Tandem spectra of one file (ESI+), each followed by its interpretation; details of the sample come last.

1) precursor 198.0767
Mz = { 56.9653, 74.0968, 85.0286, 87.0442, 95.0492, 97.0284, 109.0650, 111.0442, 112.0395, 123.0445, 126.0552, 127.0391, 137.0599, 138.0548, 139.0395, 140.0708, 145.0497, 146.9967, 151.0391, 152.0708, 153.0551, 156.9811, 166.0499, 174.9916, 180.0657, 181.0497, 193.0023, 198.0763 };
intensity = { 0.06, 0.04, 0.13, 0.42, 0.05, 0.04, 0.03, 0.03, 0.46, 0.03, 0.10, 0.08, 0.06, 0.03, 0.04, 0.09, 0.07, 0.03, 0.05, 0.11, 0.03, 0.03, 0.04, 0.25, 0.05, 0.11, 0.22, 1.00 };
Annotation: Reads as calcium adduct ion (CaC3H16N3O4+). Eluted at 0.4 min.

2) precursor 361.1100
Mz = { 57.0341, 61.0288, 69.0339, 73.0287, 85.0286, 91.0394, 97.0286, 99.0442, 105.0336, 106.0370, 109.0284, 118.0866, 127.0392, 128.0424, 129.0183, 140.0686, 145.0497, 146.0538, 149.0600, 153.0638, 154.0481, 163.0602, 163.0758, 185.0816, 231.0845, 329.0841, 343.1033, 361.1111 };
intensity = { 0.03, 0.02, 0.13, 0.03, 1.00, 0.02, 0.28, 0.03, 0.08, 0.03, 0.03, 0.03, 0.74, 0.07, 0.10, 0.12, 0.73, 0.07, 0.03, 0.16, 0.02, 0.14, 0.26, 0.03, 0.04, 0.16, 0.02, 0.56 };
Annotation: Ion formula probably C13H22NaO10+. Another ion of the same compound would help confirm this. Eluted at 0.4 min.
Annotated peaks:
  69.0339 C4H5O+
  85.0286 C4H5O2+
  97.0286 C5H5O2+
  105.0336 C7H5O+
  127.0392 C6H7O3+
  129.0183 C5H5O4+
  145.0497 C6H9O4+
  163.0602 C6H11O5+ loss of C7H11NaO5
  163.0758 C10H11O2+ loss of C3H11NaO8
  329.0841 C12H18NaO9+ loss of CH4O
  361.1111 C13H22NaO10+ precursor

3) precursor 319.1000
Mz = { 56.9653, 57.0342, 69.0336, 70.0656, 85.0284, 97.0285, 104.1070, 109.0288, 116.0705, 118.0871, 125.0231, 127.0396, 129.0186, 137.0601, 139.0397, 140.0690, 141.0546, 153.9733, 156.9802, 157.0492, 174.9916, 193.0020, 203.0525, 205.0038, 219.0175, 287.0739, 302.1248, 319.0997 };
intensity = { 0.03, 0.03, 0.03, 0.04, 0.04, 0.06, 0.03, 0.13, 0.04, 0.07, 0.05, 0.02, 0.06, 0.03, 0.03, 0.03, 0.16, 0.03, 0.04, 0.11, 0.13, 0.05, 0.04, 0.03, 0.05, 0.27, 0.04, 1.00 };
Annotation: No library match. No confident formula. Precursor loses CH4O to 287.0739. Small ions: 139.0397 C7H7O3+, 118.0871 C5H12NO2+, 116.0705 C5H10NO2+, 104.1070 C5H14NO+, 85.0284 C4H5O2+, 70.0656 C4H8N+, 57.0342 C3H5O+. Eluted at 0.4 min.

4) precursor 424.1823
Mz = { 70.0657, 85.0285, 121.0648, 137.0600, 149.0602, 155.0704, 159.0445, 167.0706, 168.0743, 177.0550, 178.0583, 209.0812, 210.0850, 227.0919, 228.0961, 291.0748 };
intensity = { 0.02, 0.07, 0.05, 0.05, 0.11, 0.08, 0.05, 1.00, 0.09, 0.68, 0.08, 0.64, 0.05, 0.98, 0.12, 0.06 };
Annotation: Tentatively COc1cc(C(O)C(CO)OC2OC(CO)C(O)C(O)C2O)cc(OC)c1O or a related isomer (C17H26O11, [M+NH4]+). Eluted at 0.4 min.
Candidates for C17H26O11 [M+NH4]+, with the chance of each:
  COc1cc(C(O)C(O)CO)cc(OC)c1OC1OC(CO)C(O)C(O)C1O, p=0.15
  COc1cc(C(O)C(CO)OC2OC(CO)C(O)C(O)C2O)cc(OC)c1O, p=0.13
  COc1cc(C(OC2OC(CO)C(O)C(O)C2O)C(O)CO)cc(OC)c1O, p=0.12
  COc1cc(C(O)C(O)COC2OC(CO)C(O)C(O)C2O)cc(OC)c1O, p=0.03
  not listed, p=0.57
Annotated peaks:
  85.0285 C4H5O2+
  121.0648 C8H9O+
  137.0600 C8H9O2+
  149.0602 C9H9O2+
  155.0704 C8H11O3+
  159.0445 C10H7O2+
  167.0706 C9H11O3+
  177.0550 C10H9O3+
  209.0812 C11H13O4+
  227.0919 C11H15O5+ loss of C6H15NO6

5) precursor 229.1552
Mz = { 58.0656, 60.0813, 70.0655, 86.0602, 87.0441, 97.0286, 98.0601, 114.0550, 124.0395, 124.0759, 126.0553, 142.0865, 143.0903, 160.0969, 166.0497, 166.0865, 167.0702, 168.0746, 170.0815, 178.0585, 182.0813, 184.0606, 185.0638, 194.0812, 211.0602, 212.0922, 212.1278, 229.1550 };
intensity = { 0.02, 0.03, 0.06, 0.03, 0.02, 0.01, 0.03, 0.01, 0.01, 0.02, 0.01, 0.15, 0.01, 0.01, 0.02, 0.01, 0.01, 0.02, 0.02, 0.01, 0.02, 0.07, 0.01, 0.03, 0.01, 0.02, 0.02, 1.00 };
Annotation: Ion C11H21N2O3+, likely [M+H]+ of C11H20N2O3; structure open. This scan alone may not settle the call. Eluted at 0.4 min.
Annotated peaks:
  58.0656 C3H8N+ loss of C8H13NO3
  60.0813 C3H10N+ loss of C8H11NO3
  70.0655 C4H8N+ loss of C7H13NO3
  86.0602 C4H8NO+ loss of C7H13NO2
  87.0441 C4H7O2+ loss of C7H14N2O
  97.0286 C5H5O2+ loss of C6H16N2O
  98.0601 C5H8NO+ loss of C6H13NO2
  114.0550 C5H8NO2+ loss of C6H13NO
  124.0395 C6H6NO2+ loss of C5H15NO
  124.0759 C7H10NO+ loss of C4H11NO2
  126.0553 C6H8NO2+ loss of C5H13NO
  142.0865 C7H12NO2+ loss of C4H9NO
  160.0969 C7H14NO3+ loss of C4H7N
  166.0865 C9H12NO2+ loss of C2H9NO
  170.0815 C8H12NO3+ loss of C3H9N
  212.1278 C11H18NO3+ loss of NH3
  229.1550 C11H21N2O3+ precursor

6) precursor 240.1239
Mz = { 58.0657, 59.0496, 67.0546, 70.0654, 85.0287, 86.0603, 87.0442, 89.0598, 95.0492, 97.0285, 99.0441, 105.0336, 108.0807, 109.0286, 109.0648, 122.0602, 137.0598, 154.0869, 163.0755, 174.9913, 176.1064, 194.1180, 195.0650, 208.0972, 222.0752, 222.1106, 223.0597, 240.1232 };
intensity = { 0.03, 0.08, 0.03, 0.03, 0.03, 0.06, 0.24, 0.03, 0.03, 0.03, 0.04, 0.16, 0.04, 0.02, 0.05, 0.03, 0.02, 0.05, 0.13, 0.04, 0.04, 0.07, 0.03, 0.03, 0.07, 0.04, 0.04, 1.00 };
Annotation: Ion formula probably C12H18NO4+. Eluted at 0.4 min.
Annotated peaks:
  58.0657 C3H8N+ loss of C9H10O4
  59.0496 C3H7O+ loss of C9H11NO3
  67.0546 C5H7+ loss of C7H11NO4
  70.0654 C4H8N+ loss of C8H10O4
  85.0287 C4H5O2+ loss of C8H13NO2
  86.0603 C4H8NO+ loss of C8H10O3
  87.0442 C4H7O2+ loss of C8H11NO2
  89.0598 C4H9O2+ loss of C8H9NO2
  95.0492 C6H7O+ loss of C6H11NO3
  97.0285 C5H5O2+ loss of C7H13NO2
  99.0441 C5H7O2+ loss of C7H11NO2
  105.0336 C7H5O+ loss of C5H13NO3
  108.0807 C7H10N+ loss of C5H8O4
  109.0286 C6H5O2+ loss of C6H13NO2
  109.0648 C7H9O+ loss of C5H9NO3
  122.0602 C7H8NO+ loss of C5H10O3
  137.0598 C8H9O2+ loss of C4H9NO2
  154.0869 C8H12NO2+ loss of C4H6O2
  163.0755 C10H11O2+ loss of C2H7NO2
  176.1064 C11H14NO+ loss of CH2O2 + H2O
  194.1180 C11H16NO2+ loss of CH2O2
  195.0650 C10H11O4+ loss of C2H7N
  208.0972 C11H14NO3+ loss of CH4O
  240.1232 C12H18NO4+ precursor

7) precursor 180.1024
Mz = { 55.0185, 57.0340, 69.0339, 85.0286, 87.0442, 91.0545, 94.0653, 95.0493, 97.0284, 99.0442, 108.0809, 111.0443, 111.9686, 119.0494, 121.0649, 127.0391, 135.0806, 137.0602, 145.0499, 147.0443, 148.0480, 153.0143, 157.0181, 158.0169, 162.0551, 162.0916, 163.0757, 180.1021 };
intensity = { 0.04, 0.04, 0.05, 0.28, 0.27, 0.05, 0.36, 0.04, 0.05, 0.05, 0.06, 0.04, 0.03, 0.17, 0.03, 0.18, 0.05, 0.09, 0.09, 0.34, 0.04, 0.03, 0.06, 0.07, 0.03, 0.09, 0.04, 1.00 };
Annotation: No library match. Candidate ion formulas, none certain: C10H14NO2+ (score 0.79, explains 72%). If right, neutral C10H13NO2, [M+H]+. If C10H14NO2+: peaks explained: 163.0757 C10H11O2+, 162.0916 C10H12NO+, 137.0602 C8H9O2+, 135.0806 C9H11O+, 121.0649 C8H9O+, 119.0494 C8H7O+, 111.0443 C6H7O2+, 108.0809 C7H10N+, 99.0442 C5H7O2+, 97.0284 C5H5O2+, 95.0493 C6H7O+, 94.0653 C6H8N+, 91.0545 C7H7+, 87.0442 C4H7O2+, 85.0286 C4H5O2+, 69.0339 C4H5O+, 57.0340 C3H5O+, 55.0185 C3H3O+. Precursor loses NH3 to 163.0757, H2O to 162.0916, CH3NO to 135.0806. Eluted at 0.4 min.

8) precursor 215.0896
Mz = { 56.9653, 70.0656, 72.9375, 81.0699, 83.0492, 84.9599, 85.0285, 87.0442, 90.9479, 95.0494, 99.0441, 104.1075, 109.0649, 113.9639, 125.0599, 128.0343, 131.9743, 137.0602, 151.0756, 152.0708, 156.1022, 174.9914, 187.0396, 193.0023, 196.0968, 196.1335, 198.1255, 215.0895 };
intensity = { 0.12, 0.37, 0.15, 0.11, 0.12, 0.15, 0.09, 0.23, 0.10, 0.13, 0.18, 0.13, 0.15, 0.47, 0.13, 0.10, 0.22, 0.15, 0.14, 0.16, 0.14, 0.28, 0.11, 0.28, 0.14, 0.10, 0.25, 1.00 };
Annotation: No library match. No confident formula. Small ions: 87.0442 C4H7O2+, 85.0285 C4H5O2+, 81.0699 C6H9+, 70.0656 C4H8N+. Eluted at 0.4 min.

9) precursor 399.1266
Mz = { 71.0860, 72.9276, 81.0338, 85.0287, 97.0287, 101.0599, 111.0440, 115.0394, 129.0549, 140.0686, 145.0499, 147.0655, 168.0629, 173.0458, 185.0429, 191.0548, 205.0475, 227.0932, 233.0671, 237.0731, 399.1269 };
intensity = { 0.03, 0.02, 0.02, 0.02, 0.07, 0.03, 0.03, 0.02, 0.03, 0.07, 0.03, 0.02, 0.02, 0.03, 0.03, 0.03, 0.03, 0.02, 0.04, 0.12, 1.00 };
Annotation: Ion C16H24NaO10+, likely [M+Na]+ of C16H24O10; structure open. Eluted at 0.4 min.
Annotated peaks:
  71.0860 C5H11+
  81.0338 C5H5O+
  85.0287 C4H5O2+
  97.0287 C5H5O2+
  101.0599 C5H9O2+
  111.0440 C6H7O2+
  115.0394 C5H7O3+
  129.0549 C6H9O3+
  145.0499 C6H9O4+
  147.0655 C6H11O4+
  173.0458 C7H9O5+
  185.0429 C6H10NaO5+
  191.0548 C7H11O6+
  205.0475 C9H10NaO4+ loss of C7H14O6
  227.0932 C11H15O5+ loss of C5H9NaO5
  233.0671 C9H13O7+ loss of C7H11NaO3
  237.0731 C10H14NaO5+ loss of C6H10O5
  399.1269 C16H24NaO10+ precursor

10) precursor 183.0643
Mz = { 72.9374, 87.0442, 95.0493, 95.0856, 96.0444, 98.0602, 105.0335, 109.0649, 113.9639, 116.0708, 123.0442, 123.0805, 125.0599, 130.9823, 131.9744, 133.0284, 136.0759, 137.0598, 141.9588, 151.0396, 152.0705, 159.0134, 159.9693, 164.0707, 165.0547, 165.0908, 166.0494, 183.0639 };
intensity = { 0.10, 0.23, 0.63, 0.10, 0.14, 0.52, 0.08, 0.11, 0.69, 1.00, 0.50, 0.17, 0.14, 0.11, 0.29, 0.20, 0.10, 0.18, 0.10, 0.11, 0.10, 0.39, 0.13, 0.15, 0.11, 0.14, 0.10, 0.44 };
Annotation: Composition C9H11O4+; not identified further. This scan alone may not settle the call. Much of the strong signal is not assigned to this ion. Eluted at 0.4 min.

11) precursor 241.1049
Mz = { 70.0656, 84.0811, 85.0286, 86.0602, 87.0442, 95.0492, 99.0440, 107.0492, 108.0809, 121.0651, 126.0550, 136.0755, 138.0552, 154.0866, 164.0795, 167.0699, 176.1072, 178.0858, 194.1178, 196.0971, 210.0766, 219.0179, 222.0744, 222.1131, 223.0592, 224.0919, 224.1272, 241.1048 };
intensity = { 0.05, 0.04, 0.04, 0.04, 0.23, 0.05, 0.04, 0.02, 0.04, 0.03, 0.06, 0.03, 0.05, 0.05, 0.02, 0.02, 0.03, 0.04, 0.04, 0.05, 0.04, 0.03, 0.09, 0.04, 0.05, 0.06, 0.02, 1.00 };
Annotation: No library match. No confident formula. Small ions: 108.0809 C7H10N+, 87.0442 C4H7O2+, 86.0602 C4H8NO+, 85.0286 C4H5O2+, 84.0811 C5H10N+, 70.0656 C4H8N+. Eluted at 0.4 min.

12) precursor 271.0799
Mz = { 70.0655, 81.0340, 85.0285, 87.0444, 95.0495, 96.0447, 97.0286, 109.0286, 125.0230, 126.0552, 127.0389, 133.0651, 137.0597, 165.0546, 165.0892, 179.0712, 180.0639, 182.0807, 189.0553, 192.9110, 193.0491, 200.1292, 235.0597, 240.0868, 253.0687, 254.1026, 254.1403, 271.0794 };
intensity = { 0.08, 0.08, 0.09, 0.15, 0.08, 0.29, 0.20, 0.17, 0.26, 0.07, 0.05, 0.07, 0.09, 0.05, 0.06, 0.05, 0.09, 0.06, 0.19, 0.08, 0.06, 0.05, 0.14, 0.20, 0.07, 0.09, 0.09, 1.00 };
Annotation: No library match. No confident formula. Precursor loses H2O to 253.0687, 2 H2O to 235.0597, C6H10O4 to 125.0230. Small ions: 87.0444 C4H7O2+, 85.0285 C4H5O2+, 70.0655 C4H8N+. Eluted at 0.4 min.

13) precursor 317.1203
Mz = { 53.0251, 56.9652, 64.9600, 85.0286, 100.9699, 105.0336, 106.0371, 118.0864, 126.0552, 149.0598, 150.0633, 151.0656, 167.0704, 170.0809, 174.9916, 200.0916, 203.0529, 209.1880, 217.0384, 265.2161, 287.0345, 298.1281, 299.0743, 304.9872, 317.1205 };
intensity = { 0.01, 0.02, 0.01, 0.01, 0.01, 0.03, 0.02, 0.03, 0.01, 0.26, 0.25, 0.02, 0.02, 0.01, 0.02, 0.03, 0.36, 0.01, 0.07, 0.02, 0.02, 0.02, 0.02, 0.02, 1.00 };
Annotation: Ion C12H22NaO8+, likely [M+Na]+ of C12H22O8; structure open. Eluted at 0.4 min.
Annotated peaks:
  105.0336 C7H5O+
  149.0598 C9H9O2+ loss of C3H13NaO6
  167.0704 C9H11O3+ loss of C3H11NaO5
  203.0529 C6H12NaO6+ loss of C6H10O2
  317.1205 C12H22NaO8+ precursor

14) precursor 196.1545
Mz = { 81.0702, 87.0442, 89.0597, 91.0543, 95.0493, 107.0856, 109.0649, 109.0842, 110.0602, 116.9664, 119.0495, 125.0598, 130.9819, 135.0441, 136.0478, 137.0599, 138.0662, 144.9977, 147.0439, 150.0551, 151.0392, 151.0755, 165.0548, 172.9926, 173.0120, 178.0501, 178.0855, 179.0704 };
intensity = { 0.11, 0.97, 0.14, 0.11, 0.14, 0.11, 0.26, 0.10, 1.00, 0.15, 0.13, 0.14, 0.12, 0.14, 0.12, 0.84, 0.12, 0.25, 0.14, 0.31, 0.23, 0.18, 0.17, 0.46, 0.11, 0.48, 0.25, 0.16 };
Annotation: Composition C8H22NO4+; not identified further. This scan alone may not settle the call. Much of the strong signal is not assigned to this ion. Eluted at 0.4 min.

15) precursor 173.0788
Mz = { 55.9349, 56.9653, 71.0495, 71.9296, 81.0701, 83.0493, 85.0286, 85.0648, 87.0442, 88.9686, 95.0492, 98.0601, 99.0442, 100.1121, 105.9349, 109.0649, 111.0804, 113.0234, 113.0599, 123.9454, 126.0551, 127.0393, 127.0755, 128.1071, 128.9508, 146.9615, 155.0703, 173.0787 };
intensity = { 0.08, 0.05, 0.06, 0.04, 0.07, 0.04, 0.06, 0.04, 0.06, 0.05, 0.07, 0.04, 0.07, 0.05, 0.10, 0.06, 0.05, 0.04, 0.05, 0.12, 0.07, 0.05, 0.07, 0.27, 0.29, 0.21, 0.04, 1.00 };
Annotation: Ion formula probably C6H14NaO4+. This scan alone may not settle the call. Much of the strong signal is not assigned to this ion. Eluted at 0.4 min.

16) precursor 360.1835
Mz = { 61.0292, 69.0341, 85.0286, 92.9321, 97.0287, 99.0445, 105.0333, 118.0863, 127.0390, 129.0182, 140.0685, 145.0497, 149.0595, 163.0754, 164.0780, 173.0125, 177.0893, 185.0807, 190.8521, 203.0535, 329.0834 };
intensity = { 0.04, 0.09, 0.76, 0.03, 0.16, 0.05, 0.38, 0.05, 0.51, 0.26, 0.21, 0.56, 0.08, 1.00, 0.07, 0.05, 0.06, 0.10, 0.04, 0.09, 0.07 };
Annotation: Ion formula probably C20H26NO5+. This scan alone may not settle the call. Eluted at 0.4 min.
Candidates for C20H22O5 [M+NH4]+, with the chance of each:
  Di(propylene glycol) dibenzoate, CC(COCC(C)OC(=O)c1ccccc1)OC(=O)c1ccccc1, p=0.20
  2-(2-benzoyloxypropoxy)propyl benzoate, CC(COC(=O)c1ccccc1)OCC(C)OC(=O)c1ccccc1, p=0.10
  2-(1-benzoyloxypropan-2-yloxy)propyl benzoate, CC(COC(=O)c1ccccc1)OC(C)COC(=O)c1ccccc1, p=0.06
  3-(3-benzoyloxypropoxy)propyl benzoate, O=C(OCCCOCCCOC(=O)c1ccccc1)c1ccccc1, p=0.03
  not listed, p=0.61
Annotated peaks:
  69.0341 C4H5O+
  85.0286 C4H5O2+
  97.0287 C5H5O2+
  99.0445 C5H7O2+
  105.0333 C7H5O+
  127.0390 C6H7O3+
  129.0182 C5H5O4+
  145.0497 C6H9O4+
  149.0595 C9H9O2+
  163.0754 C10H11O2+ loss of C10H15NO3
  185.0807 C9H13O4+ loss of C11H13NO

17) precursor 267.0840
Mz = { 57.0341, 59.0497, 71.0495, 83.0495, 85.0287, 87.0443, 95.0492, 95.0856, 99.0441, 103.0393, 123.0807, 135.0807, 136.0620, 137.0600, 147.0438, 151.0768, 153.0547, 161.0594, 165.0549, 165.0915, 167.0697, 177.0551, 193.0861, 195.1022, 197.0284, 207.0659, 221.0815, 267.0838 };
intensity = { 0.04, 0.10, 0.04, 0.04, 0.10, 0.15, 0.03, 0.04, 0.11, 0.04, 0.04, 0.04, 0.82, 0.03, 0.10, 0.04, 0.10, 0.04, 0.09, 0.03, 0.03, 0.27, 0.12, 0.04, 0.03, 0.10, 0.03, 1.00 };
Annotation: Ion formula probably C11H16NaO6+. Eluted at 0.4 min.
Annotated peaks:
  57.0341 C3H5O+
  59.0497 C3H7O+
  71.0495 C4H7O+ loss of C7H9NaO5
  83.0495 C5H7O+ loss of C6H9NaO5
  85.0287 C4H5O2+ loss of C7H11NaO4
  87.0443 C4H7O2+ loss of C7H9NaO4
  95.0856 C7H11+ loss of C4H5NaO6
  99.0441 C5H7O2+ loss of C6H9NaO4
  103.0393 C4H7O3+ loss of C7H9NaO3
  135.0807 C9H11O+ loss of C2H5NaO5
  147.0438 C9H7O2+ loss of C2H9NaO4
  151.0768 C9H11O2+ loss of C2H5NaO4
  153.0547 C8H9O3+ loss of C3H7NaO3
  161.0594 C10H9O2+ loss of CH7NaO4
  165.0549 C9H9O3+ loss of C2H7NaO3
  165.0915 C10H13O2+ loss of CH3NaO4
  167.0697 C9H11O3+ loss of C2H5NaO3
  177.0551 C10H9O3+ loss of CH7NaO3
  193.0861 C11H13O3+ loss of H3NaO3
  207.0659 C11H11O4+ loss of H5NaO2
  267.0838 C11H16NaO6+ precursor

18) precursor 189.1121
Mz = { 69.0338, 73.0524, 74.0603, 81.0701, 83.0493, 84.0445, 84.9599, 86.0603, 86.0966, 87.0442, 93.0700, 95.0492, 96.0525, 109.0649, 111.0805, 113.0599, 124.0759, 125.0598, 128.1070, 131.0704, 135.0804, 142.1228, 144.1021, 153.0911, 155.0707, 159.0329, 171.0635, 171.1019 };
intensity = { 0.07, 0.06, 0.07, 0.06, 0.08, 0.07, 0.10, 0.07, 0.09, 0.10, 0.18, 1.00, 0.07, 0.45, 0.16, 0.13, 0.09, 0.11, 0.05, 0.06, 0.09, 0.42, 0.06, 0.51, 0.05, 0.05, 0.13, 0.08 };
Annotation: Ion C9H17O4+, likely [M+H]+ of C9H16O4; structure open. Eluted at 0.4 min.
Annotated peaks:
  69.0338 C4H5O+ loss of C5H12O3
  81.0701 C6H9+ loss of C3H8O4
  83.0493 C5H7O+ loss of C4H10O3
  87.0442 C4H7O2+ loss of C5H10O2
  93.0700 C7H9+ loss of C2H8O4
  95.0492 C6H7O+ loss of C3H10O3
  109.0649 C7H9O+ loss of C2H8O3
  111.0805 C7H11O+ loss of C2H6O3
  113.0599 C6H9O2+ loss of C3H8O2
  125.0598 C7H9O2+ loss of C2H8O2
  131.0704 C6H11O3+ loss of C3H6O
  135.0804 C9H11O+ loss of 3 H2O
  153.0911 C9H13O2+ loss of 2 H2O
  155.0707 C8H11O3+ loss of CH6O
  171.1019 C9H15O3+ loss of H2O

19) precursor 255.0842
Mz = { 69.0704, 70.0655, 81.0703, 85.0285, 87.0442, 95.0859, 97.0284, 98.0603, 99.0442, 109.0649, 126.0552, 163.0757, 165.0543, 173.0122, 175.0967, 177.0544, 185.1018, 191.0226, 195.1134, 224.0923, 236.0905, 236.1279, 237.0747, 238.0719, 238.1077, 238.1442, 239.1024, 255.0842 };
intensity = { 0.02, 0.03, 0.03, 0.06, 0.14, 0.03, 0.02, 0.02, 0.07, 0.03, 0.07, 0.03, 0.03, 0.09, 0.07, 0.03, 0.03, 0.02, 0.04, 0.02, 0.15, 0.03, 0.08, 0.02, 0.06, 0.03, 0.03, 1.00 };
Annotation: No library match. No confident formula. Precursor loses H2O to 237.0747. Small ions: 95.0859 C7H11+, 87.0442 C4H7O2+, 85.0285 C4H5O2+, 81.0703 C6H9+, 70.0655 C4H8N+, 69.0704 C5H9+. Eluted at 0.4 min.

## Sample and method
Species: Homo sapiens
MS platform: Q Exactive
This injection: material: arm skin swab; method: C18 reverse phase, positive ESI, Q Exactive; extract: ethanol-water (9:1)
Tags: SEED, untargeted metabolomics, fecal
MassIVE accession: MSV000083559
